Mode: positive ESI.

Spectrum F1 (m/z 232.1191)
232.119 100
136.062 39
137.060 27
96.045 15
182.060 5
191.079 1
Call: By mass alone: 136.062 C5H6N5+, 96.045 C5H6NO+. Observed at 1.3 min.

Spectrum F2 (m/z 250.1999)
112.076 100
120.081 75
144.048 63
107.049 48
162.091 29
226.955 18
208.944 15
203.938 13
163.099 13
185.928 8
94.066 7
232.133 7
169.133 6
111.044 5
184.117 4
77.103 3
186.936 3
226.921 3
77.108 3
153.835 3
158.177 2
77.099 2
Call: Unknown. Observed at 1.4 min.

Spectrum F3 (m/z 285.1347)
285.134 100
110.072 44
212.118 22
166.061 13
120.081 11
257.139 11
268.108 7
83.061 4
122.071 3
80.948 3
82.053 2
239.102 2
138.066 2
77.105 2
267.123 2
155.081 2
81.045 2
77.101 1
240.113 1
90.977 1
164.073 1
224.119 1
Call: [M+H]+ of C15H16N4O2; probably CYCLO(-HIS-PHE), O=C1NC(Cc2cnc[nH]2)C(=O)NC1Cc1ccccc1 or a near isomer. Class: Carboxylic acids and derivatives. Observed at 1.4 min.
Peak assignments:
  83.061: C4H7N2+
  110.072: C5H8N3+ (C10H9NO2 lost)
  120.081: C8H10N+ (C7H7N3O2 lost)
  122.071: C6H8N3+ (C9H9NO2 lost)
  138.066: C6H8N3O+ (C9H9NO lost)
  166.061: C7H8N3O2+ (C8H9N lost)
  212.118: C13H14N3+ (C2H3NO2 lost)
  257.139: C14H17N4O+ (CO lost)
  267.123: C15H15N4O+ (H2O lost)
  268.108: C15H14N3O2+ (NH3 lost)
  285.134: C15H17N4O2+ (precursor)
Structure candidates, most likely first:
  CYCLO(-HIS-PHE), O=C1NC(Cc2cnc[nH]2)C(=O)NC1Cc1ccccc1 as [M+H]+: 70%
  Phe-his, NC(Cc1ccccc1)C(=O)NC(Cc1cnc[nH]1)C(=O)O as [M+H-H2O]+: 9%
  not listed: 21%

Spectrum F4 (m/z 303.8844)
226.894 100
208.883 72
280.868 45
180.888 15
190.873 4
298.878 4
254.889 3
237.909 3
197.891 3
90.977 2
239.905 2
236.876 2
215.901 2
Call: Likely inorganic or metal-containing ion. Observed at 1.5 min.

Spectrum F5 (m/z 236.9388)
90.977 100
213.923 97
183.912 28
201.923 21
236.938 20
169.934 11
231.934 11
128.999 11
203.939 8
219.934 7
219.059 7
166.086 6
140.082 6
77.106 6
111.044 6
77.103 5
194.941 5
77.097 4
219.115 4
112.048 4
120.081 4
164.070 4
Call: Likely inorganic or metal-containing ion. Observed at 1.5 min.

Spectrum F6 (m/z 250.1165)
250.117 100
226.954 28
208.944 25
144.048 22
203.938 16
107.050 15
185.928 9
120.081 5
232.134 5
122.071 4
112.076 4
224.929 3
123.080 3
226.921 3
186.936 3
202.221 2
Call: The ion is C10H17N3NaO3+. Another ion of the same compound would help confirm this. Observed at 1.5 min.

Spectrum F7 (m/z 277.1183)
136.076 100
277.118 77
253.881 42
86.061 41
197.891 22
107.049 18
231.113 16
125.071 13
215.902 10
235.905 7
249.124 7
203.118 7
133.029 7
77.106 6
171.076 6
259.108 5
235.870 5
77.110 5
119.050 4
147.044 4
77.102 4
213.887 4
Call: [M+H]+ of C14H16N2O4; a weak lead is cyclo(3-Hydroxy-Pro-Tyr), O=C1NC(Cc2ccc(O)cc2)C(=O)N2CC(O)CC12 or something close to it. Class: Carboxylic acids and derivatives. Observed at 1.8 min.
Peak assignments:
  86.061: C4H8NO+ (C10H9NO3 lost)
  107.049: C7H7O+ (C7H10N2O3 lost)
  119.050: C8H7O+ (C6H10N2O3 lost)
  125.071: C6H9N2O+ (C8H8O3 lost)
  133.029: C8H5O2+ (C6H12N2O2 lost)
  136.076: C8H10NO+ (C6H7NO3 lost)
  147.044: C9H7O2+ (C5H10N2O2 lost)
  171.076: C7H11N2O3+ (C7H6O lost)
  203.118: C12H15N2O+ (C2H2O3 lost)
  231.113: C13H15N2O2+ (CH2O2 lost)
  249.124: C13H17N2O3+ (CO lost)
  259.108: C14H15N2O3+ (H2O lost)
  277.118: C14H17N2O4+ (precursor)
Structure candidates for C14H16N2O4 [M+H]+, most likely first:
  cyclo(3-Hydroxy-Pro-Tyr), O=C1NC(Cc2ccc(O)cc2)C(=O)N2CC(O)CC12: 61%
  not listed: 39%

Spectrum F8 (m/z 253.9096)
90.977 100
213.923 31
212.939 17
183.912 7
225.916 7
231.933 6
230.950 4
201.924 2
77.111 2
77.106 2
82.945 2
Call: Likely inorganic or metal-containing ion. Observed at 1.8 min.

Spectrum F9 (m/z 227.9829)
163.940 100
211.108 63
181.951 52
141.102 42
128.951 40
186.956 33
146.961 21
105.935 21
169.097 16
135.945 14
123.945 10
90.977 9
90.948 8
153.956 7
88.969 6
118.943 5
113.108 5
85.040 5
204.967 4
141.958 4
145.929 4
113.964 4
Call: Likely inorganic or metal-containing ion. Observed at 1.9 min.

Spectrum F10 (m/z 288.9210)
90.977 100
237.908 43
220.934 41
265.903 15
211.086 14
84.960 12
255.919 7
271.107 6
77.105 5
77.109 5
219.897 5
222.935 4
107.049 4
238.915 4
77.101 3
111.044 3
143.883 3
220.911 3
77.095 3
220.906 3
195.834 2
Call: Likely inorganic or metal-containing ion. Observed at 1.9 min.

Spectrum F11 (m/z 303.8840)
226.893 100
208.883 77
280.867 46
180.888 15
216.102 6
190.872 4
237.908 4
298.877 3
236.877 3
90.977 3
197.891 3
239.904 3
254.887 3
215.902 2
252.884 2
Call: Likely inorganic or metal-containing ion. Observed at 2.0 min.

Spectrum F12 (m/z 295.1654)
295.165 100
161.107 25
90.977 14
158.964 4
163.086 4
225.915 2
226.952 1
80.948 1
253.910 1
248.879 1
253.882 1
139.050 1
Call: Best ion formula, uncertain: C15H23N2O4+. This spectrum alone may not be enough to confirm it. Observed at 2.1 min.
Peak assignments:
  161.107: C10H13N2+ (C5H10O4 lost)
  163.086: C9H11N2O+ (C6H12O3 lost)
  295.165: C15H23N2O4+ (precursor)

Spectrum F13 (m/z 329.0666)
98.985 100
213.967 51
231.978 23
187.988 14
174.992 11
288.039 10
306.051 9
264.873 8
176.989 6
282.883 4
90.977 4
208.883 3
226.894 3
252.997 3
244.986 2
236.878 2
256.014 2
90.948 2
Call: Likely inorganic or metal-containing ion. Observed at 2.1 min.

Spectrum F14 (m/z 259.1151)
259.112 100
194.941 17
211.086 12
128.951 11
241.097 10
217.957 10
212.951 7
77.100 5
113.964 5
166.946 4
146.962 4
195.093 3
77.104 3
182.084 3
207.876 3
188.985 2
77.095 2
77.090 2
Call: Likely calcium adduct ion: CaC10H23N2OS+. Observed at 2.3 min.

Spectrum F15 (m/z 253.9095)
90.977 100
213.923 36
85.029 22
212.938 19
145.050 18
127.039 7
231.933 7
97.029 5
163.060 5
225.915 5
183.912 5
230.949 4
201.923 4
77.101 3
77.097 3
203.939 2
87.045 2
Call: Likely inorganic or metal-containing ion. Observed at 2.4 min.

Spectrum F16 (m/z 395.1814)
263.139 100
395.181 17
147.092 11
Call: Best ion formula, uncertain: C19H27N2O7+. Observed at 2.4 min.
Peak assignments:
  147.092: C9H11N2+
  263.139: C14H19N2O3+ (C5H8O4 lost)
  395.181: C19H27N2O7+ (precursor)

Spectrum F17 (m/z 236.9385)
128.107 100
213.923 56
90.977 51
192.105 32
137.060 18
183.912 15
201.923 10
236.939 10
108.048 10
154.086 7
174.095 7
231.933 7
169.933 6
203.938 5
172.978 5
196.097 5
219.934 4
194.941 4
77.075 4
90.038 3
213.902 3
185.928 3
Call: Likely inorganic or metal-containing ion. Observed at 2.4 min.

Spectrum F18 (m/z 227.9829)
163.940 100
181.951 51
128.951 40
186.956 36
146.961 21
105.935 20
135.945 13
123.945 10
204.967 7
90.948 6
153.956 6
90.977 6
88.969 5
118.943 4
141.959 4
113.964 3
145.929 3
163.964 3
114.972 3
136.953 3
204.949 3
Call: Likely inorganic or metal-containing ion. Observed at 2.4 min.

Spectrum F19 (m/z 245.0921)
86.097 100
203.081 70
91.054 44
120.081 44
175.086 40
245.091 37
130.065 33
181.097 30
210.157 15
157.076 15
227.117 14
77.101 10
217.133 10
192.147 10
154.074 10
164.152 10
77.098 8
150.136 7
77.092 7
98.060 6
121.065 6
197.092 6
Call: Best ion formula, uncertain: C13H13N2O3+. Observed at 2.4 min.
Peak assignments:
  91.054: C7H7+ (C6H6N2O3 lost)
  98.060: C5H8NO+ (C8H5NO2 lost)
  120.081: C8H10N+ (C5H3NO3 lost)
  121.065: C8H9O+ (C5H4N2O2 lost)
  130.065: C9H8N+ (C4H5NO3 lost)
  157.076: C10H9N2+ (C3H4O3 lost)
  175.086: C10H11N2O+ (C3H2O2 lost)
  203.081: C11H11N2O2+ (C2H2O lost)
  245.091: C13H13N2O3+ (precursor)
Structure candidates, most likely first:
  O=C(O)CC1NC(=O)C(Cc2ccccc2)NC1=O as [M+H-H2O]+: 25%
  1-acetyl-3-benzylidenepiperazine-2,5-dione, CC(=O)N1CC(=O)NC(=Cc2ccccc2)C1=O as [M+H]+: 4%
  not listed: 71%

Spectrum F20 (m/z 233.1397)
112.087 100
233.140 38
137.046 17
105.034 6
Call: Likely formula C12H16N4O ([M+H]+, ion C12H17N4O+). Observed at 2.5 min.
Peak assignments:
  105.034: C7H5O+ (C5H12N4 lost)
  112.087: C5H10N3+ (C7H7NO lost)
  137.046: C5H5N4O+ (C7H12 lost)
  233.140: C12H17N4O+ (precursor)

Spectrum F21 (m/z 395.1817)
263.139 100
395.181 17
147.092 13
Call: Best ion formula, uncertain: C19H27N2O7+. Observed at 2.5 min.
Peak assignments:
  147.092: C9H11N2+
  263.139: C14H19N2O3+ (C5H8O4 lost)
  395.181: C19H27N2O7+ (precursor)

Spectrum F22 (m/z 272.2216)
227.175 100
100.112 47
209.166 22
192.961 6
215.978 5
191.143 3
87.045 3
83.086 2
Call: Best ion formula, uncertain: C15H30NO3+. A better scan would help confirm this. Much of the strong signal is not assigned to this ion. Observed at 2.5 min.

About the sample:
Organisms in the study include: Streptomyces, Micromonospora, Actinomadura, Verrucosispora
Instrument: Q Exactive
Study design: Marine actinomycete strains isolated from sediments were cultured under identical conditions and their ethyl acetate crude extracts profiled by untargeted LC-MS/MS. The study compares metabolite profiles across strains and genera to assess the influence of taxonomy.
Extract: ethyl acetate
Medium: medium A1
Strain: PTE-049
Method: Q Exactive, C18, positive mode
Material: bacterial culture crude extract
Time: 7 days
Title: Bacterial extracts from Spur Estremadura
